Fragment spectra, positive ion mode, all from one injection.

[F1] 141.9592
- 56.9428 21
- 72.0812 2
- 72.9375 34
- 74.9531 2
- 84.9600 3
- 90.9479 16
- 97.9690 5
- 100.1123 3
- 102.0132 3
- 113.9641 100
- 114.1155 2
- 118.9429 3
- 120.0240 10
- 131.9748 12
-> Reads as inorganic or metal-containing ion. tR 1.8 min.

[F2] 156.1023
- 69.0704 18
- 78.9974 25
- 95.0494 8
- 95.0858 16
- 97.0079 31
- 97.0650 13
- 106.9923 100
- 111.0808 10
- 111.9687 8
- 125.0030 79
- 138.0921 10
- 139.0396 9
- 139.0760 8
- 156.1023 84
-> Ion C8H14NO2+, likely [M+H]+ of C8H13NO2; structure open. Much of the strong signal is not assigned to this ion. tR 1.9 min.

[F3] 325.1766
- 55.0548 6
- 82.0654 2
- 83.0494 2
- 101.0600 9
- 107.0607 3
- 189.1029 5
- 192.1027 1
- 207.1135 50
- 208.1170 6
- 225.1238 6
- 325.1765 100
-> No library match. Candidate ion formulas, none certain: C16H25N2O5+ 0.85. If right, neutral C16H24N2O5, [M+H]+. Assuming C16H25N2O5+: main product ions: 225.1238 C11H17N2O3+, 207.1135 C11H15N2O2+, 189.1029 C11H13N2O+, 107.0607 C6H7N2+, 101.0600 C5H9O2+, 83.0494 C5H7O+, 55.0548 C4H7+. tR 2.1 min.

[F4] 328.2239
- 70.0656 18 = C4H8N+
- 72.0812 38 = C4H10N+
- 84.0811 6 = C5H10N+
- 86.0967 54 = C5H12N+
- 87.0443 19 = C4H7O2+
- 103.0393 62 = C4H7O3+
- 103.0756 12 = C5H11O2+
- 116.0710 100 = C5H10NO2+
- 120.0813 83 = C8H10N+
- 185.1656 47 = C10H21N2O+ (C6H9NO3 lost)
- 186.1692 7
- 210.1132 9 = C11H16NO3+ (C5H14N2O lost)
- 213.1604 18 = C11H21N2O2+ (C5H9NO2 lost)
- 265.1289 11
-> Tentatively Ile-Val-Pro, CCC(C)C(N)C(=O)NC(C(=O)N1CCCC1C(=O)O)C(C)C or a related isomer (C16H29N3O4, [M+H]+). tR 2.1 min.

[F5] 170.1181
- 69.0704 16 = C5H9+ (C4H7NO2 lost)
- 82.0655 11 = C5H8N+ (C4H8O2 lost)
- 83.0859 13 = C6H11+ (C3H5NO2 lost)
- 85.0651 54 = C5H9O+ (C4H7NO lost)
- 95.0858 42 = C7H11+ (C2H5NO2 lost)
- 96.0446 15 = C5H6NO+ (C4H10O lost)
- 96.0810 13 = C6H10N+ (C3H6O2 lost)
- 97.0651 17 = C6H9O+ (C3H7NO lost)
- 110.0604 100 = C6H8NO+ (C3H8O lost)
- 110.0968 62 = C7H12N+ (C2H4O2 lost)
- 138.0920 100 = C8H12NO+ (CH4O lost)
- 139.0953 11
- 140.1076 51 = C8H14NO+ (CH2O lost)
- 170.1181 73 = precursor
-> Ion C9H16NO2+, likely [M+H]+ of C9H15NO2; structure open. tR 2.2 min.

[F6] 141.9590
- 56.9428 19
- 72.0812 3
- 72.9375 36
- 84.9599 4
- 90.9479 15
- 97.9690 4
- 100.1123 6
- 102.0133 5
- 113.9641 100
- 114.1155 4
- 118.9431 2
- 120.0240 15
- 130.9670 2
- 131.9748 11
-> Reads as inorganic or metal-containing ion. tR 2.2 min.

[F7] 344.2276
- 69.0703 81 = C5H9+
- 70.0655 11
- 72.0812 15
- 84.0810 15
- 86.0966 32
- 89.0599 100 = C4H9O2+
- 111.1171 23 = C8H15+
- 116.0710 10
- 127.1122 10 = C8H15O+
- 129.1026 12
- 132.1024 9
- 133.0864 69 = C6H13O3+
- 177.1126 10 = C8H17O4+ (C6H17NO4 lost)
- 327.2019 23 = C14H31O8+ (NH3 lost)
-> Best ion formula, uncertain: C14H34NO8+. This scan alone may not settle the call. tR 2.4 min.

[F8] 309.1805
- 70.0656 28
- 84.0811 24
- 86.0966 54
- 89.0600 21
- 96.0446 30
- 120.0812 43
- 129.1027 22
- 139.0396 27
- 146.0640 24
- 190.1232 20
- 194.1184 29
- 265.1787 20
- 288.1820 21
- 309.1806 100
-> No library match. No confident formula. By mass alone: 139.0396 C7H7O3+, 129.1027 C6H13N2O+, 120.0812 C8H10N+, 96.0446 C5H6NO+, 89.0600 C4H9O2+, 86.0966 C5H12N+, 84.0811 C5H10N+, 70.0656 C4H8N+. Possible markers: 120.0812 (phenylalanine immonium), 89.0600 (polyethylene glycol unit), 86.0966 (leucine or isoleucine immonium). tR 2.5 min.

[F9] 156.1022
- 69.0703 24 = C5H9+ (C3H5NO2 lost)
- 95.0858 16 = C7H11+ (CH3NO2 lost)
- 97.0079 5
- 97.0651 14 = C6H9O+ (C2H5NO lost)
- 98.0967 5 = C6H12N+ (C2H2O2 lost)
- 106.9923 15
- 110.0604 10 = C6H8NO+ (C2H6O lost)
- 110.0968 8 = C7H12N+ (CH2O2 lost)
- 111.0808 6 = C7H11O+ (CH3NO lost)
- 125.0030 10
- 126.0918 11 = C7H12NO+ (CH2O lost)
- 138.0919 15 = C8H12NO+ (H2O lost)
- 139.0760 9 = C8H11O2+ (NH3 lost)
- 156.1023 100 = precursor
-> Ion C8H14NO2+, likely [M+H]+ of C8H13NO2; structure open. tR 2.5 min.

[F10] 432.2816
- 86.0967 3
- 87.0443 5 = C4H7O2+
- 89.0599 100 = C4H9O2+ (piece *CCOCCO)
- 90.0633 4
- 133.0865 59 = C6H13O3+ (piece *CCOCCOCCO)
- 134.0898 4
- 177.1127 13 = C8H17O4+ (piece *CCOCCOCCOCCO)
- 221.1390 2
- 415.2547 9 = C18H39O10+ (NH3 lost)
-> [M+NH4]+ of C18H38O10, probably Nonaethylene glycol, OCCOCCOCCOCCOCCOCCOCCOCCOCCO. tR 2.6 min.
Chance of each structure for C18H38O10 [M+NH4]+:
- 0.88 Nonaethylene glycol, OCCOCCOCCOCCOCCOCCOCCOCCOCCO
- 0.12 other

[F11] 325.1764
- 55.0548 3
- 83.0858 4
- 126.0918 8 = C7H12NO+ (C9H13NO4 lost)
- 136.0762 10 = C8H10NO+ (C8H15NO4 lost)
- 164.0709 100 = C9H10NO2+ (C7H15NO3 lost)
- 165.0743 12
- 182.0818 67 = C9H12NO3+ (C7H13NO2 lost)
- 183.0852 8
-> Best ion formula, uncertain: C16H25N2O5+. Another ion of the same compound would help confirm this. tR 2.7 min.

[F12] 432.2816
- 70.0656 7
- 72.0812 7
- 84.0811 5
- 86.0967 17
- 87.0443 8 = C4H7O2+
- 89.0599 100 = C4H9O2+ (piece *CCOCCO)
- 90.0633 4
- 116.0709 3
- 120.0812 4
- 133.0865 60 = C6H13O3+ (piece *CCOCCOCCO)
- 134.0899 3
- 177.1127 14 = C8H17O4+ (piece *CCOCCOCCOCCO)
- 200.1404 3
- 415.2549 10 = C18H39O10+ (NH3 lost)
-> [M+NH4]+ of C18H38O10, probably Nonaethylene glycol, OCCOCCOCCOCCOCCOCCOCCOCCOCCO. Class: Organooxygen compounds. tR 2.8 min.
Chance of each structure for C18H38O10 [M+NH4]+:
- 0.83 Nonaethylene glycol, OCCOCCOCCOCCOCCOCCOCCOCCOCCO
- 0.17 other

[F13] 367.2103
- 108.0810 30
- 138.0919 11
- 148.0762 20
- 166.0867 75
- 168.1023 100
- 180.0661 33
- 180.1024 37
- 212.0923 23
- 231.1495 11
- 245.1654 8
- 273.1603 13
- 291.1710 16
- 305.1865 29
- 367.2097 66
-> The ion is C18H32NaO6+. Another ion of the same compound would help confirm this. Much of the strong signal is not assigned to this ion. tR 3.1 min.

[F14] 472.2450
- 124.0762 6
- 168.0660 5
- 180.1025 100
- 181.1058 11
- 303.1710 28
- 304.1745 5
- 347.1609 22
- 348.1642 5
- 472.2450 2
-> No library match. Candidate ion formulas, none certain: C25H34N3O6+ 0.49. By mass alone: 168.0660 C8H10NO3+, 124.0762 C7H10NO+. tR 3.4 min.

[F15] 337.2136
- 122.0969 51 = C8H12N+
- 124.0762 10 = C7H10NO+
- 126.0919 10 = C7H12NO+
- 134.0969 12 = C9H12N+
- 138.0919 10 = C8H12NO+ (C10H17NO3 lost)
- 152.1075 32 = C9H14NO+ (C9H15NO3 lost)
- 180.1025 19 = C10H14NO2+ (C8H15NO2 lost)
- 182.1183 86 = C10H16NO2+ (C8H13NO2 lost)
- 183.1218 12
- 194.1184 100 = C11H16NO2+ (C7H13NO2 lost)
- 195.1221 10
- 211.1166 18
- 212.1288 50 = C11H18NO3+ (C7H11NO lost)
- 319.2026 20 = C18H27N2O3+ (H2O lost)
-> Ion C18H29N2O4+, likely [M+H]+ of C18H28N2O4; structure open. This scan alone may not settle the call. tR 3.4 min.

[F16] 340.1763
- 55.0548 20 = C4H7+
- 81.0702 2
- 83.0858 34 = C6H11+
- 95.0857 2
- 126.0918 100 = C7H12NO+
- 127.0951 8
- 137.0604 7 = C8H9O2+
- 165.0550 6 = C9H9O3+ (C8H17NO3 lost)
- 194.1184 2
- 197.0818 6 = C10H13O4+ (C7H13NO2 lost)
- 340.1760 5 = precursor
-> Best ion formula, uncertain: C17H26NO6+. tR 3.4 min.

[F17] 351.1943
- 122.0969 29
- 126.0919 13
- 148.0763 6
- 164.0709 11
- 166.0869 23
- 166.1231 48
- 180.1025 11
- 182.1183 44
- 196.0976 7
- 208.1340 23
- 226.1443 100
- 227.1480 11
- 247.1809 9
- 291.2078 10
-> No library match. No confident formula. By mass alone: 166.1231 C10H16NO+, 126.0919 C7H12NO+, 122.0969 C8H12N+. tR 3.4 min.

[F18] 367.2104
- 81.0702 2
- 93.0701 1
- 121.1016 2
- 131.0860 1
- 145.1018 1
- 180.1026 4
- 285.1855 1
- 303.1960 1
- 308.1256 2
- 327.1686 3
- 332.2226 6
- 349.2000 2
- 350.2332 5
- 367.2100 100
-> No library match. No confident formula. Losses from the precursor: H2O to 349.2000. By mass alone: 145.1018 C11H13+, 131.0860 C10H11+, 121.1016 C9H13+, 93.0701 C7H9+, 81.0702 C6H9+. tR 3.5 min.

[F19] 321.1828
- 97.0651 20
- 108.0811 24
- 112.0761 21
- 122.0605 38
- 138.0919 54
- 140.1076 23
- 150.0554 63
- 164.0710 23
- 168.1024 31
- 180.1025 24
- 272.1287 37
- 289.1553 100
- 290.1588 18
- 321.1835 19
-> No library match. No confident formula. By mass alone: 168.1024 C9H14NO2+, 140.1076 C8H14NO+, 138.0919 C8H12NO+, 122.0605 C7H8NO+, 112.0761 C6H10NO+, 108.0811 C7H10N+, 97.0651 C6H9O+. tR 3.6 min.

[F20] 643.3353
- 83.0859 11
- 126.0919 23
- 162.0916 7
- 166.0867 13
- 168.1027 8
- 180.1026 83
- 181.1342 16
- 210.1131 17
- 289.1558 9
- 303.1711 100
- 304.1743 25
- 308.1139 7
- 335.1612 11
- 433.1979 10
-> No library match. Candidate ion formulas, none certain: C33H47N4O9+ 0.25. By mass alone: 168.1027 C9H14NO2+, 162.0916 C10H12NO+, 126.0919 C7H12NO+, 83.0859 C6H11+. tR 3.6 min.

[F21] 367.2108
- 81.0702 4 = C6H9+
- 95.0858 4 = C7H11+
- 107.0858 4 = C8H11+
- 121.1017 5 = C9H13+
- 131.0862 4 = C10H11+
- 145.1016 4 = C11H13+
- 180.1025 6
- 237.1607 5
- 315.1966 4
- 331.1899 4
- 332.2235 4
- 349.1995 6 = C18H30NaO5+ (H2O lost)
- 350.2332 8
- 367.2101 100 = precursor
-> Ion C18H32NaO6+, likely [M+Na]+ of C18H32O6; structure open. This scan alone may not settle the call. tR 3.7 min.

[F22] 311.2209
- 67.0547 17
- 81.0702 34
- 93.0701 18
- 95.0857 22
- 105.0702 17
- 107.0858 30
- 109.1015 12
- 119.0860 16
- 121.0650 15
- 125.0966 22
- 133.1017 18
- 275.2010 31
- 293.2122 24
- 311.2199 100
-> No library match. No confident formula. Losses from the precursor: 2 H2O to 275.2010. By mass alone: 133.1017 C10H13+, 125.0966 C8H13O+, 121.0650 C8H9O+, 119.0860 C9H11+, 109.1015 C8H13+, 107.0858 C8H11+, 105.0702 C8H9+, 95.0857 C7H11+, 93.0701 C7H9+, 81.0702 C6H9+, 67.0547 C5H7+. tR 4.0 min.

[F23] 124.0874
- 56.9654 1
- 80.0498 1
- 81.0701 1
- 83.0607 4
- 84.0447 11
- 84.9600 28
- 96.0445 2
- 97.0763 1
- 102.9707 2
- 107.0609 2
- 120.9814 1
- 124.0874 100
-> Best ion formula, uncertain: C6H10N3+. Possibly formed in the source. tR 4.0 min.

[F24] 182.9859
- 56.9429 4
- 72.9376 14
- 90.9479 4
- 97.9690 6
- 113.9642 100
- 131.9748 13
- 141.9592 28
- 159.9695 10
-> Reads as inorganic or metal-containing ion. tR 4.1 min.

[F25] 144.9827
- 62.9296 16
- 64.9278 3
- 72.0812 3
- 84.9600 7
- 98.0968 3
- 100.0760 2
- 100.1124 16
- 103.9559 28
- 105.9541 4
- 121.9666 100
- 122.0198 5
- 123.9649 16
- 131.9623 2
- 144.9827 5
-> Reads as inorganic or metal-containing ion. tR 4.1 min.

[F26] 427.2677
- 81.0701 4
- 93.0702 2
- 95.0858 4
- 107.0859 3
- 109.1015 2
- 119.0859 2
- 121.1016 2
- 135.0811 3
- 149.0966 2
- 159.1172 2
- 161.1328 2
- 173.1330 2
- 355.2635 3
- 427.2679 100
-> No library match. No confident formula. By mass alone: 173.1330 C13H17+, 161.1328 C12H17+, 159.1172 C12H15+, 149.0966 C10H13O+, 135.0811 C9H11O+, 121.1016 C9H13+, 119.0859 C9H11+, 109.1015 C8H13+, 107.0859 C8H11+, 95.0858 C7H11+, 93.0702 C7H9+, 81.0701 C6H9+. tR 4.1 min.

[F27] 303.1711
- 81.0702 3
- 90.9768 3
- 95.0858 4
- 109.1015 3
- 112.0760 2
- 124.0762 21 = C7H10NO+ (C10H13NO2 lost)
- 138.0920 3
- 149.0966 29 = C10H13O+ (C7H10N2O2 lost)
- 175.0396 10 = C10H7O3+ (C7H16N2 lost)
- 176.0430 3
- 180.1025 100 = C10H14NO2+ (C7H9NO lost)
- 181.1059 10
- 303.1711 4 = precursor
-> Best ion formula, uncertain: C17H23N2O3+. tR 4.2 min.

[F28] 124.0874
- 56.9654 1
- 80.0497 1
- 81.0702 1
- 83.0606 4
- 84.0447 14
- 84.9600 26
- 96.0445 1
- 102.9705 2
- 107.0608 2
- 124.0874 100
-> Best ion formula, uncertain: C6H10N3+. This spectrum alone may not be enough to confirm it. tR 4.2 min.

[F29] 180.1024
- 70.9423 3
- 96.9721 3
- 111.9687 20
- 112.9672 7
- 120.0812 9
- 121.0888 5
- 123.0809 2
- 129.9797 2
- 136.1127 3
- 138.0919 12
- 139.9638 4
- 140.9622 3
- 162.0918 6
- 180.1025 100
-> Best ion formula, uncertain: C10H14NO2+. tR 4.2 min.

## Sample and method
Organism or sample type: Homo sapiens
MS platform: Q Exactive
Sample metadata: extract: methanol-water (1:1); method: Q Exactive, C18 reverse phase, positive mode; material: feces; treatment: vegan diet; material form: lyophilized
Project: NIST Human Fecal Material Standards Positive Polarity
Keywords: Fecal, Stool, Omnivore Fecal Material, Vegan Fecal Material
